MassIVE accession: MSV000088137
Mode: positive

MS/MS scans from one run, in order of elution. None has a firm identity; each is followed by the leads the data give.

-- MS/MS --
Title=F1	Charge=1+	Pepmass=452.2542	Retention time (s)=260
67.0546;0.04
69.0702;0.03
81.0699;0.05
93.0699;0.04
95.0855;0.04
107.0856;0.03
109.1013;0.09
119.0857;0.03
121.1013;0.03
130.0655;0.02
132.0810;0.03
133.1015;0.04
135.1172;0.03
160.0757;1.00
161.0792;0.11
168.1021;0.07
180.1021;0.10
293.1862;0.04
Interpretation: Tentative composition C26H34N3O4+.
Peak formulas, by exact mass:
67.0546 = C5H7+
81.0699 = C6H9+
95.0855 = C7H11+
109.1013 = C8H13+
160.0757 = C10H10NO+
168.1021 = C9H14NO2+
180.1021 = C10H14NO2+
293.1862 = C16H25N2O3+ loss of C10H9NO

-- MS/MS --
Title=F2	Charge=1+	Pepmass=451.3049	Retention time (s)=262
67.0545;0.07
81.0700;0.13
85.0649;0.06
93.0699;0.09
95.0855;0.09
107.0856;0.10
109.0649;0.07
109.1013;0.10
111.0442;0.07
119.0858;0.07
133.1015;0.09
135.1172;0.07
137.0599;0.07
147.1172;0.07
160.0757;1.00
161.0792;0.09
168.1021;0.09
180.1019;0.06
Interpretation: Small ions: 147.1172 C11H15+, 135.1172 C10H15+, 133.1015 C10H13+, 119.0858 C9H11+, 111.0442 C6H7O2+, 109.1013 C8H13+, 109.0649 C7H9O+, 107.0856 C8H11+, 95.0855 C7H11+, 93.0699 C7H9+, 85.0649 C5H9O+, 81.0700 C6H9+, 67.0545 C5H7+. No formula scored well. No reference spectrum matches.

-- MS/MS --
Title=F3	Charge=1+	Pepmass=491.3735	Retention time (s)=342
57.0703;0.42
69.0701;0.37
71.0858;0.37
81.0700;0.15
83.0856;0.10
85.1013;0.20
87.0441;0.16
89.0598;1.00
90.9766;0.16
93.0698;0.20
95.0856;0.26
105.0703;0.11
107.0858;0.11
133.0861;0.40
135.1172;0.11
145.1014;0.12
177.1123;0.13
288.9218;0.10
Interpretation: Small ions: 145.1014 C11H13+, 135.1172 C10H15+, 133.0861 C6H13O3+, 107.0858 C8H11+, 105.0703 C8H9+, 95.0856 C7H11+, 93.0698 C7H9+, 89.0598 C4H9O2+, 87.0441 C4H7O2+, 85.1013 C6H13+, 83.0856 C6H11+, 81.0700 C6H9+, 71.0858 C5H11+, 69.0701 C5H9+, 57.0703 C4H9+. Often a marker: 133.0861 (polyethylene glycol unit), 89.0598 (polyethylene glycol unit); isomers are possible. No formula scored well. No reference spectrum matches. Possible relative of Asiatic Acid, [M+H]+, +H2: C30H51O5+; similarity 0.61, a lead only.

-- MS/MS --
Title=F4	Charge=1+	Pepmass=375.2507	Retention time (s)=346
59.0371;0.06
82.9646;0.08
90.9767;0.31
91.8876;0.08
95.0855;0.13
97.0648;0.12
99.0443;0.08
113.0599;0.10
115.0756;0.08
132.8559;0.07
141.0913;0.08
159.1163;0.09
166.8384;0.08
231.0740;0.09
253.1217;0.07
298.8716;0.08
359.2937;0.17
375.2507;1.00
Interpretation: Tentative composition C21H36NaO4+. This ion alone may not settle the call.
